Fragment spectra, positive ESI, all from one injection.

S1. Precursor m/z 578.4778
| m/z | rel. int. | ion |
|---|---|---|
| 95.0855 | 29 | C7H11+ |
| 102.0548 | 9 | C4H8NO2+ |
| 109.1012 | 11 | C8H13+ |
| 121.1011 | 9 | C9H13+ |
| 125.0960 | 10 | C8H13O+ |
| 135.1169 | 10 | C10H15+ |
| 149.1326 | 11 | C11H17+ |
| 163.1118 | 9 | C11H15O+ |
| 163.1706 | 9 |  |
| 191.1793 | 28 | C14H23+ |
| 356.3578 | 10 |  |
| 424.4401 | 9 |  |
| 560.4672 | 41 | C35H62NO4+ |
| 578.4781 | 100 | C35H64NO5+ precursor |
Interpretation: Tentative composition C35H64NO5+. Estimated probability 0.86. tR 615 s.

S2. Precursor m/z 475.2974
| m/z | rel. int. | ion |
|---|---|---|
| 57.0703 | 5 | C4H9+ |
| 251.0466 | 59 | C12H12O4P+ |
| 307.1087 | 97 | C16H20O4P+ |
| 363.1721 | 100 | C20H28O4P+ |
Interpretation: [M+H]+ of C28H43O4P; best candidate, uncertain: bis(2,4-ditert-butylphenyl) hydrogen phosphate, CC(C)(C)c1ccc(OP(=O)(O)Oc2ccc(C(C)(C)C)cc2C(C)(C)C)c(C(C)(C)C)c1. Class: Organic phosphoric acids and derivatives. Estimated probability 0.58. tR 619 s.
Possible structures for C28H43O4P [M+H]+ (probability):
- bis(2,4-ditert-butylphenyl) hydrogen phosphate, CC(C)(C)c1ccc(OP(=O)(O)Oc2ccc(C(C)(C)C)cc2C(C)(C)C)c(C(C)(C)C)c1 0.58
- other 0.42

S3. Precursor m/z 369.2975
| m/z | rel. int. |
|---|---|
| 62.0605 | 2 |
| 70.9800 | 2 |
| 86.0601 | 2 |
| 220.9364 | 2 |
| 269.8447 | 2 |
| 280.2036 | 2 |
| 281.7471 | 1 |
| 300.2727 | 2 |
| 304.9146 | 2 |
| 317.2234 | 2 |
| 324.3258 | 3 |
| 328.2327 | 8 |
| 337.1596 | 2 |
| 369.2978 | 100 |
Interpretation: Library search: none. No confident formula. By mass alone: 86.0601 C4H8NO+, 62.0605 C2H8NO+. tR 623 s.

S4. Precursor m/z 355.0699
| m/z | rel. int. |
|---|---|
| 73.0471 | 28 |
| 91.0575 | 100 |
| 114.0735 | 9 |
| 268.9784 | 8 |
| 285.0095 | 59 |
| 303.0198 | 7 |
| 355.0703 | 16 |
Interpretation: Reads as siloxane background ion. Estimated probability 0.95. tR 625 s.

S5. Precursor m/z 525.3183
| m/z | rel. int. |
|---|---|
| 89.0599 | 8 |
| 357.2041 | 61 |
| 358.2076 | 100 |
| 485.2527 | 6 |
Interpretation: Tentative composition C30H46NaO6+. Some main peaks are unassigned, so the spectrum may be mixed. tR 628 s.

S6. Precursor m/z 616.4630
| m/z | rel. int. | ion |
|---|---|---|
| 57.0340 | 11 | C3H5O+ |
| 59.0497 | 100 | C3H7O+ |
| 115.0755 | 6 | C6H11O2+ |
| 117.0912 | 36 | C6H13O2+ |
| 175.1332 | 9 | C9H19O3+ |
Interpretation: [M+NH4]+ of C30H62O11, probably PPG (10), CC(O)COC(C)COC(C)COC(C)COC(C)COC(C)COC(C)COC(C)COC(C)COC(C)CO. Class: Organooxygen compounds. Estimated probability 0.72. tR 635 s.
Possible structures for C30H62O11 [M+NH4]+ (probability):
- PPG (10), CC(O)COC(C)COC(C)COC(C)COC(C)COC(C)COC(C)COC(C)COC(C)COC(C)CO 0.72
- CC(O)COC(C)COC(C)COC(C)COC(C)COCC(C)OCC(C)OCC(C)OCC(C)OCC(C)O 0.06
- other 0.22

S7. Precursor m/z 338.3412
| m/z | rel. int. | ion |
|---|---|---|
| 57.0704 | 44 | C4H9+ |
| 69.0703 | 69 | C5H9+ |
| 71.0859 | 49 | C5H11+ |
| 81.0702 | 42 | C6H9+ |
| 83.0858 | 100 | C6H11+ |
| 95.0857 | 65 | C7H11+ |
| 97.1013 | 95 | C7H13+ |
| 109.1014 | 38 | C8H13+ |
| 111.1170 | 43 | C8H15+ |
| 121.1014 | 47 | C9H13+ |
| 135.1171 | 49 | C10H15+ |
| 303.3045 | 36 | C22H39+ |
| 321.3155 | 46 | C22H41O+ |
| 338.3420 | 81 | C22H44NO+ precursor |
Interpretation: Likely formula C22H43NO ([M+H]+, ion C22H44NO+). Class: Fatty Acyls. Estimated probability 0.95. tR 637 s.

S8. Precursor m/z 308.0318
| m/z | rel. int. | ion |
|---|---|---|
| 264.0064 | 6 | C12H7ClNO4+ |
| 276.0063 | 13 | C13H7ClNO4+ |
| 280.0012 | 4 | C12H7ClNO5+ |
| 294.0168 | 100 | C13H9ClNO5+ |
| 308.0323 | 38 | C14H11ClNO5+ precursor |
Interpretation: Tentative composition C14H11ClNO5+. Estimated probability 0.58. tR 640 s.

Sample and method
Source: Methylobacter tundripaludum
Mass spectrometer: Q-Exactive
Preparation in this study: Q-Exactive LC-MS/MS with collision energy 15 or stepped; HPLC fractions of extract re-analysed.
Run details: genotype: wild type
Title: Methylobacter Natural Product Discovery
Repository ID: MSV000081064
